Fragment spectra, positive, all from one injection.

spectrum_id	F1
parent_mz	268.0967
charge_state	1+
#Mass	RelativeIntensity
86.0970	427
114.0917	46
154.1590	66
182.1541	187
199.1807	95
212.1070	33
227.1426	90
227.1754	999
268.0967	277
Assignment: Tentative composition C16H14NO3+. This ion alone may not settle the call. Much of the strong signal is not assigned to this ion. Retention time: 6.0 min.

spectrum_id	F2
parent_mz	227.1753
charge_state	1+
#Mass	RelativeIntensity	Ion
86.0606	83	C4H8NO+
86.0970	999	C5H12N+
90.9772	114
98.0969	27
114.0551	21
114.0916	121	C6H12NO+
153.1387	27
154.1591	190	C10H20N+ (C2H3NO2 lost)
181.1337	42	C10H17N2O+ (C2H6O lost)
182.1540	304	C11H20NO+ (CH3NO lost)
199.1805	176	C11H23N2O+ (CO lost)
227.1752	713	C12H23N2O2+ (precursor)
Assignment: Tentatively Cyclo(L-leucyl-leucyl), CC(C)CC1NC(=O)C(CC(C)C)NC1=O or a related isomer (C12H22N2O2, [M+H]+). Likely class: Carboxylic acids and derivatives. Retention time: 6.1 min.
Structure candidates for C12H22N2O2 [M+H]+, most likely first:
Cyclo(L-leucyl-leucyl), CC(C)CC1NC(=O)C(CC(C)C)NC1=O, p=0.31
Cyclo-(Leu-Ile), CCC(C)C1N=C(O)C(CC(C)C)N=C1O, p=0.04
not listed, p=0.65

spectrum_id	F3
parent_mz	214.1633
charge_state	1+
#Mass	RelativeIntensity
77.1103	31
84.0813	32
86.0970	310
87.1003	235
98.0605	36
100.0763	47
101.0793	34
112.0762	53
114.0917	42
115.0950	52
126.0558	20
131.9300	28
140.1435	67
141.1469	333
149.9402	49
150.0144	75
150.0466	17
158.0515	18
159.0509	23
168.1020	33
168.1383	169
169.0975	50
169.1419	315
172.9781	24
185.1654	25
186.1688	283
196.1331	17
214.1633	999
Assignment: Mass differences fit CO to 186.1688, CH3NO to 169.1419. Low-mass fragments fit 140.1435 C9H18N+, 86.0970 C5H12N+, 84.0813 C5H10N+. Possible markers: 86.0970 (leucine or isoleucine immonium). Retention time: 5.8 min.

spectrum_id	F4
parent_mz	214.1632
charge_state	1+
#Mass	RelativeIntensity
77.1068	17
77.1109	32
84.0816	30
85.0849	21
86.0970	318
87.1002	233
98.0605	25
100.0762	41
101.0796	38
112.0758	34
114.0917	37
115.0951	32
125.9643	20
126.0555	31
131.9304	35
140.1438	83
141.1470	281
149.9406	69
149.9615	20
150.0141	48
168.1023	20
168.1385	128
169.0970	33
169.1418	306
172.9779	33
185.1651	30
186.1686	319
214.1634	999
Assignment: Mass differences fit CO to 186.1686, CH3NO to 169.1418. Low-mass fragments fit 140.1438 C9H18N+, 86.0970 C5H12N+, 84.0816 C5H10N+. Possible markers: 86.0970 (leucine or isoleucine immonium). Retention time: 5.7 min.

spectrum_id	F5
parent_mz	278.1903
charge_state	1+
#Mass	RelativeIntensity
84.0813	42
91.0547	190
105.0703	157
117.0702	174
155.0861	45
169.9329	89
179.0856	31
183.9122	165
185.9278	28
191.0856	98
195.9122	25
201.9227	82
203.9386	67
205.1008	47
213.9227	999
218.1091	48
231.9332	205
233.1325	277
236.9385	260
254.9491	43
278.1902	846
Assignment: The ion is C20H24N+. Retention time: 5.8 min.

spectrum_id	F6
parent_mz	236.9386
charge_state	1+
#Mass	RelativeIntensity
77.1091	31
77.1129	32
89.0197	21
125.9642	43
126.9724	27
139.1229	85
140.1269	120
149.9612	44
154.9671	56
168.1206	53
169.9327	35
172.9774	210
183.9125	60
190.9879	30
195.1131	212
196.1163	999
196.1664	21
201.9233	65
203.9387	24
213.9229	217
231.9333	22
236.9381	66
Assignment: Reads as inorganic or metal-containing ion. Retention time: 5.6 min.

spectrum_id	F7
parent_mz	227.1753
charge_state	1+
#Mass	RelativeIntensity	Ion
86.0606	73	C4H8NO+
86.0970	999	C5H12N+
90.9772	105
98.0970	26
114.0916	132	C6H12NO+
153.1386	20
154.1590	196	C10H20N+ (C2H3NO2 lost)
181.1332	44	C10H17N2O+ (C2H6O lost)
182.1540	300	C11H20NO+ (CH3NO lost)
199.1806	176	C11H23N2O+ (CO lost)
227.1752	680	C12H23N2O2+ (precursor)
Assignment: Ion C12H23N2O2+, likely [M+H]+ of C12H22N2O2; structure open. Likely class: Carboxylic acids and derivatives. Retention time: 5.7 min.
Structure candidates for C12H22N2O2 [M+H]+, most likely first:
Cyclo(L-leucyl-leucyl), CC(C)CC1NC(=O)C(CC(C)C)NC1=O, p=0.42
Cyclo-(Leu-Ile), CCC(C)C1N=C(O)C(CC(C)C)N=C1O, p=0.10
cyclo(L-isoleucyl-isoleucyl), CCC(C)C1NC(=O)C(C(C)CC)NC1=O, p=0.06
not listed, p=0.42

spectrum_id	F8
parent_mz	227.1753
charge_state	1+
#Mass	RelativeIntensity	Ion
86.0606	74	C4H8NO+
86.0970	999	C5H12N+
90.9771	107
98.0969	32
114.0916	141	C6H12NO+
153.1387	27
154.1590	207	C10H20N+ (C2H3NO2 lost)
181.1331	36
182.1540	327	C11H20NO+ (CH3NO lost)
199.1436	21
199.1805	179	C11H23N2O+ (CO lost)
227.1752	738	C12H23N2O2+ (precursor)
Assignment: Ion C12H23N2O2+, likely [M+H]+ of C12H22N2O2; structure open. Likely class: Carboxylic acids and derivatives. Retention time: 5.9 min.
Structure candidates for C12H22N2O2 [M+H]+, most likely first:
Cyclo(L-leucyl-leucyl), CC(C)CC1NC(=O)C(CC(C)C)NC1=O, p=0.42
Cyclo-(Leu-Ile), CCC(C)C1N=C(O)C(CC(C)C)N=C1O, p=0.10
cyclo(L-isoleucyl-isoleucyl), CCC(C)C1NC(=O)C(C(C)CC)NC1=O, p=0.06
not listed, p=0.42

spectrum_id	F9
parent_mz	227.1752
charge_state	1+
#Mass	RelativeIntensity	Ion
86.0606	73	C4H8NO+
86.0970	999	C5H12N+
90.9772	104
98.0968	27
114.0916	142	C6H12NO+
153.1386	29
154.1590	202	C10H20N+ (C2H3NO2 lost)
181.1335	38
182.1540	312	C11H20NO+ (CH3NO lost)
199.1445	21
199.1805	159	C11H23N2O+ (CO lost)
227.1752	695	C12H23N2O2+ (precursor)
Assignment: Ion C12H23N2O2+, likely [M+H]+ of C12H22N2O2; structure open. Likely class: Carboxylic acids and derivatives. Retention time: 5.8 min.
Structure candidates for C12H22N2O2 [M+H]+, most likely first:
Cyclo(L-leucyl-leucyl), CC(C)CC1NC(=O)C(CC(C)C)NC1=O, p=0.42
Cyclo-(Leu-Ile), CCC(C)C1N=C(O)C(CC(C)C)N=C1O, p=0.10
cyclo(L-isoleucyl-isoleucyl), CCC(C)C1NC(=O)C(C(C)CC)NC1=O, p=0.06
not listed, p=0.42

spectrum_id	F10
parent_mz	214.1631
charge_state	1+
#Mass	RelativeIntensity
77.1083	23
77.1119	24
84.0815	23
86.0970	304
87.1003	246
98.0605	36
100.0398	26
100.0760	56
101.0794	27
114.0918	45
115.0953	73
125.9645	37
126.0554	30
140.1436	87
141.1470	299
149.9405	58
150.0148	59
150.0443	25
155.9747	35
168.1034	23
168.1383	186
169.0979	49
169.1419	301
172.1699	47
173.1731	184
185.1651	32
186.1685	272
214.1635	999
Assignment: Mass differences fit CO to 186.1685, CH3NO to 169.1419. Low-mass fragments fit 140.1436 C9H18N+, 86.0970 C5H12N+, 84.0815 C5H10N+. Possible markers: 86.0970 (leucine or isoleucine immonium). Retention time: 6.1 min.

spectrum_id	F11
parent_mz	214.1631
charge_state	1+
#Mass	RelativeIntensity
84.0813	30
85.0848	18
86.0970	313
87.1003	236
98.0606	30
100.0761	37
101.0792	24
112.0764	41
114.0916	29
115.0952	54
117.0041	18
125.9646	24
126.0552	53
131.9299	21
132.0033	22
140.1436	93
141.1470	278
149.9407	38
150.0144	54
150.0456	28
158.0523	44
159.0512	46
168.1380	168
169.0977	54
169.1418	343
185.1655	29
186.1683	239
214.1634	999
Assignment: Mass differences fit CO to 186.1683, CH3NO to 169.1418. Low-mass fragments fit 140.1436 C9H18N+, 86.0970 C5H12N+, 84.0813 C5H10N+. Possible markers: 86.0970 (leucine or isoleucine immonium). Retention time: 6.0 min.

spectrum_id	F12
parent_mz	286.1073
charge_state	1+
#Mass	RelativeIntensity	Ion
120.0810	68	C8H10N+
212.1072	21
245.1285	185
268.0968	999	C16H14NO3+ (H2O lost)
286.1074	375	C16H16NO4+ (precursor)
Assignment: Tentative composition C16H16NO4+. Likely class: Coumarins and derivatives. Retention time: 6.0 min.

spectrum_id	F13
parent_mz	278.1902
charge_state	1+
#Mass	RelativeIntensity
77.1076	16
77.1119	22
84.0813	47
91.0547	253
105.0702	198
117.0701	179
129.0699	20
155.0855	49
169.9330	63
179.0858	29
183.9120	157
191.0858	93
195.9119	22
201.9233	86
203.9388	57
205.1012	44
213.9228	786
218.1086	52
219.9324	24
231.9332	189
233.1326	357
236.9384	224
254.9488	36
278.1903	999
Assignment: The ion is C20H24N+. Retention time: 6.0 min.

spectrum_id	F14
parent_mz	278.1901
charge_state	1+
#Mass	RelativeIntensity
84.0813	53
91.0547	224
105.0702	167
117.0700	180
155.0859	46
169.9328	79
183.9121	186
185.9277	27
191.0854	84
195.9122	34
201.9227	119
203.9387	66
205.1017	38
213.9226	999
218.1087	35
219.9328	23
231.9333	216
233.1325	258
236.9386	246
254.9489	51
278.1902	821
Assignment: The ion is C20H24N+. Much of the strong signal is not assigned to this ion. Retention time: 5.7 min.

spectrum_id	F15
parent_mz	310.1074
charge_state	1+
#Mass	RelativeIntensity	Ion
208.9670	11
210.0547	24	C13H8NO2+
210.0917	16	C14H12NO+
238.0863	293	C15H12NO2+ (C3H4O2 lost)
282.0760	300	C16H12NO4+ (C2H4 lost)
310.1074	999	C18H16NO4+ (precursor)
Assignment: Tentative composition C18H16NO4+. Retention time: 6.0 min.

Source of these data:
Instrument: Q Exactive
Run type: pooled QC
Project: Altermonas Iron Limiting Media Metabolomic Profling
